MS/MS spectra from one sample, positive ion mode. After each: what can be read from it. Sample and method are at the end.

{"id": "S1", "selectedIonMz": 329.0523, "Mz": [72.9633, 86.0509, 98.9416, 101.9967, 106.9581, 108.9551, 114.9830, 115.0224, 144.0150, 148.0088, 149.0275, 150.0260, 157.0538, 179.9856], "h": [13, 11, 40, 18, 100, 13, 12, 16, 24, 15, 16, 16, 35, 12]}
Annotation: Unknown. tR 0.7 min.

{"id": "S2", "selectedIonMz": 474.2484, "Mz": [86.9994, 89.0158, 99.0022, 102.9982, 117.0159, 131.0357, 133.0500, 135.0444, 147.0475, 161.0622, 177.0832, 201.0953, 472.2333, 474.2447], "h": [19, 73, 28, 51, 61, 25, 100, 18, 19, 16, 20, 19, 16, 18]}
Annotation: Unassigned. tR 2.5 min.

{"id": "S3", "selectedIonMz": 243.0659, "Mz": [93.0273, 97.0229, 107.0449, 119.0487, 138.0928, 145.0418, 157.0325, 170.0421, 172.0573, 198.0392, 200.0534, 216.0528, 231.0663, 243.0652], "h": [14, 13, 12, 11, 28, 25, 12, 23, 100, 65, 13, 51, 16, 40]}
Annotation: Small ions: 119.0487 C8H7O+. tR 2.6 min.

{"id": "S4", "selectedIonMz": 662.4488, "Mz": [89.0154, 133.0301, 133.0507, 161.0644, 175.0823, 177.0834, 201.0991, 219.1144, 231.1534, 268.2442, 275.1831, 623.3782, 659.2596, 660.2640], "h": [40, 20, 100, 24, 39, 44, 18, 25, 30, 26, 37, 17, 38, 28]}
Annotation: No annotation. tR 3.4 min.

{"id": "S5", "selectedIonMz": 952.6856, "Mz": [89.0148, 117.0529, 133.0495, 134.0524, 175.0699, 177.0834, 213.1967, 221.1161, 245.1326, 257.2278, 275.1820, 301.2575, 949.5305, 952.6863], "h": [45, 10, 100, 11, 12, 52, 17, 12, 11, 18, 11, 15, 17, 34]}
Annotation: Not annotated. tR 3.6 min.

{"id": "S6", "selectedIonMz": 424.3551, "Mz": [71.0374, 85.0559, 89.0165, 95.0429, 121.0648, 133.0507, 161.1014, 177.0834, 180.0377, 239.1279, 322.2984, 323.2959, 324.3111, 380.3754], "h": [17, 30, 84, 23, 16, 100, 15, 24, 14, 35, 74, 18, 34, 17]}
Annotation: Small ions: 121.0648 C8H9O+. tR 3.8 min.

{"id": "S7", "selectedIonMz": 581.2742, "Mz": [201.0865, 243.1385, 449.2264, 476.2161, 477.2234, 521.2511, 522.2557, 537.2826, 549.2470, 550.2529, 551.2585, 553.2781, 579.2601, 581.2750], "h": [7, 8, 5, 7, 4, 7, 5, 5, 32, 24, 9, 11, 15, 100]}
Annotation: Precursor loses CO to 553.2781, CH4O to 549.2470, CO2 to 537.2826, C2H4O2 to 521.2511. tR 4.1 min.

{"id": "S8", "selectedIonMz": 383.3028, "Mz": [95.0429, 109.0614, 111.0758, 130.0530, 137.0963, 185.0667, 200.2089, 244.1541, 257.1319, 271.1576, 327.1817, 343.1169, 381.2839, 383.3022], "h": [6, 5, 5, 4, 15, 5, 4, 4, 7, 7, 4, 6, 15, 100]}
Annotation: Small ions: 137.0963 C9H13O+. tR 4.2 min.

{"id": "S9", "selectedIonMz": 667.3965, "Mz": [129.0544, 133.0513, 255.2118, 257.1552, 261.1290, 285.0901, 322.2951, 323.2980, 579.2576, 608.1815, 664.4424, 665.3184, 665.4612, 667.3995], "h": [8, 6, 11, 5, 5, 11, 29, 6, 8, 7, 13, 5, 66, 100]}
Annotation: Small ions: 129.0544 C6H9O3+. tR 4.4 min.

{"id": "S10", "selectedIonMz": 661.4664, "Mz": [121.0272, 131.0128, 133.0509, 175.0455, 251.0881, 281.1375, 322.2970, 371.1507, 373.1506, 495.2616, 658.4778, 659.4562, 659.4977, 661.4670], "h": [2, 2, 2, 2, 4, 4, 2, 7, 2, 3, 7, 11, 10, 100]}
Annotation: Tentative composition C37H66NaO8+. This spectrum alone may not be enough to confirm it. tR 4.6 min.

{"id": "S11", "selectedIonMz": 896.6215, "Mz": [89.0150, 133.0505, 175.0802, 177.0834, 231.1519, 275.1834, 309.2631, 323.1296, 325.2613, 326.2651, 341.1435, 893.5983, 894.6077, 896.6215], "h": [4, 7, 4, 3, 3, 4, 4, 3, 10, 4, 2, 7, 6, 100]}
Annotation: No annotation. tR 4.6 min.

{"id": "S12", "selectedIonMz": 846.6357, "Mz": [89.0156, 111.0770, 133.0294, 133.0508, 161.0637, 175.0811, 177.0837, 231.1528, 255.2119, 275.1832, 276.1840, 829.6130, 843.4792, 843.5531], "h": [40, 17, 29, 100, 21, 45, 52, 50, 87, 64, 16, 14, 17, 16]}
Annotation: No confident match or formula. tR 4.7 min.

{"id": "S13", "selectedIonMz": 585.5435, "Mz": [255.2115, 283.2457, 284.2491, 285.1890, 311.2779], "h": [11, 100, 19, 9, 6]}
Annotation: Candidate ion formulas, none certain: C40H73S+ (47% of fragment height). tR 4.8 min.

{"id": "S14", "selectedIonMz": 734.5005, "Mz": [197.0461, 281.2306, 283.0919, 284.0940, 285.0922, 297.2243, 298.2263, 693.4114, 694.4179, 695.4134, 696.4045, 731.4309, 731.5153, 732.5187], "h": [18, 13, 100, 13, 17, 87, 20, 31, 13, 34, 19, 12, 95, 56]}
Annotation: Unassigned. tR 4.8 min.

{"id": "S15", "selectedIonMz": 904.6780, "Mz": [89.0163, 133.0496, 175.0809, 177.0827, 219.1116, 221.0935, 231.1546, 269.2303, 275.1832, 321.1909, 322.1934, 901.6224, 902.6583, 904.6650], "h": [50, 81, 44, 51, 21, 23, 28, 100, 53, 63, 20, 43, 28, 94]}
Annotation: Not annotated. tR 4.8 min.

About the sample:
Organism or sample type: Pseudo-nitzschia multistriata
Instrument: impact HD
Study design: and exo-metabolomes of different Pseudo-nitzschia multistriata diatom strains were profiled by LC-MS/MS. Cell pellets (endometabolome) and culture medium extracts (exometabolome) from many strains were analysed, together with medium blanks and QC runs.
This injection: material: culture supernatant (exometabolome); extract: methanol; C18 solid phase extraction
Data set: Pseudo-nitzschia multistriata
Repository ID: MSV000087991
